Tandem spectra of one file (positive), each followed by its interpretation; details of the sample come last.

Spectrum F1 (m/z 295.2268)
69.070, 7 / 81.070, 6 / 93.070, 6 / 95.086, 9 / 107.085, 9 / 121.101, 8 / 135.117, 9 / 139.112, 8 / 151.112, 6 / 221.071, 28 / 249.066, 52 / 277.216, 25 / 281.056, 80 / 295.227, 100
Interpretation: The ion is C18H31O3+. Eluted at 7.4 min.

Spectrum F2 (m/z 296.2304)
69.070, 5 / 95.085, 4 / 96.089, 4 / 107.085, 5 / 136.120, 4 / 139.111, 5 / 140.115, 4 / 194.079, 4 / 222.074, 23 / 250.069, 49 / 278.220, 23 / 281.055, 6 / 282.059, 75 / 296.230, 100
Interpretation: Best ion formula, uncertain: C18H31O3+. What was isolated is the M+1 isotope of that ion. Eluted at 7.4 min.

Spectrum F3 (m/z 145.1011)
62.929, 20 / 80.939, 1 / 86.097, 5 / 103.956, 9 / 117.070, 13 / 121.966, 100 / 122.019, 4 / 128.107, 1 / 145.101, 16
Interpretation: The ion is C11H13+. A better scan would help confirm this. Much of the strong signal is not assigned to this ion. Eluted at 7.4 min.

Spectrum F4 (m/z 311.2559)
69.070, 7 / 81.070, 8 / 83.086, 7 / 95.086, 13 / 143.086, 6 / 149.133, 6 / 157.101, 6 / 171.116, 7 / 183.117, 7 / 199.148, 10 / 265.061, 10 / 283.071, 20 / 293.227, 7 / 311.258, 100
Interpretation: Best ion formula, uncertain: C19H35O3+. (p = 0.72). Eluted at 7.4 min.
Fragment ions: 311.258 C19H35O3+ (precursor); 171.116 C13H15+; 157.101 C12H13+; 149.133 C11H17+; 143.086 C11H11+; 95.086 C7H11+; 83.086 C6H11+; 81.070 C6H9+; 69.070 C5H9+

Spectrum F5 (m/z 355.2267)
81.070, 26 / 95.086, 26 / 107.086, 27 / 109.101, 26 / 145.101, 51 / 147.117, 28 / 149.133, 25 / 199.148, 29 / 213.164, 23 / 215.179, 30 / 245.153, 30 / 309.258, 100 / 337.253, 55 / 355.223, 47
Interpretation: The ion is C23H31O3+. A better scan would help confirm this. (p = 0.96). Eluted at 7.5 min.
Fragment ions: 355.223 C23H31O3+ (precursor); 245.153 C16H21O2+; 215.179 C16H23+; 213.164 C16H21+; 199.148 C15H19+; 149.133 C11H17+; 147.117 C11H15+; 145.101 C11H13+; 109.101 C8H13+; 107.086 C8H11+; 95.086 C7H11+; 81.070 C6H9+

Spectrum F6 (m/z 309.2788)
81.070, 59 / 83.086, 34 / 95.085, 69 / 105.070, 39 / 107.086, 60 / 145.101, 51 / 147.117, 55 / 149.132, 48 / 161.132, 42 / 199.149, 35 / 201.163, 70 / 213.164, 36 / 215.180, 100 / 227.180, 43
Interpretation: The ion is C20H37O2+. (p = 0.99). Eluted at 7.5 min.
Fragment ions: 161.132 C12H17+; 149.132 C11H17+; 147.117 C11H15+; 145.101 C11H13+; 107.086 C8H11+; 105.070 C8H9+; 95.085 C7H11+; 83.086 C6H11+; 81.070 C6H9+

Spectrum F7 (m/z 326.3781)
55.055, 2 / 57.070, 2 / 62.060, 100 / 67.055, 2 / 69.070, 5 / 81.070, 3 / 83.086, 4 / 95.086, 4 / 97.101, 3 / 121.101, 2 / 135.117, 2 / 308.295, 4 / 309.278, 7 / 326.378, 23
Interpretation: The ion is C22H48N+. A better scan would help confirm this. Much of the strong signal is not assigned to this ion. Eluted at 7.5 min.

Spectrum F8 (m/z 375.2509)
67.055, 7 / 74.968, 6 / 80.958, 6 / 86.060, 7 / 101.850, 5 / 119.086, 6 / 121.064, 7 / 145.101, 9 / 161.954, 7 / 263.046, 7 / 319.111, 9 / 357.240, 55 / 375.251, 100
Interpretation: Best ion formula, uncertain: C21H36NaO4+. (p = 0.74). Eluted at 7.5 min.
Fragment ions: 375.251 C21H36NaO4+ (precursor); 357.240 C21H34NaO3+; 145.101 C11H13+; 121.064 C8H9O+; 119.086 C9H11+; 67.055 C5H7+
Chance of each structure for C21H36O4 [M+Na]+: CCCCCC(C)(O)C=CC1CCC(=O)C1CCCCCCC(=O)O (23%); CCCCCC(C)(O)C=CC1CCC(O)C1CC=CCCCC(=O)O (4%); something else (73%)

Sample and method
Source given for the study: environmental samples
Mass spectrometer: Q Exactive
Method: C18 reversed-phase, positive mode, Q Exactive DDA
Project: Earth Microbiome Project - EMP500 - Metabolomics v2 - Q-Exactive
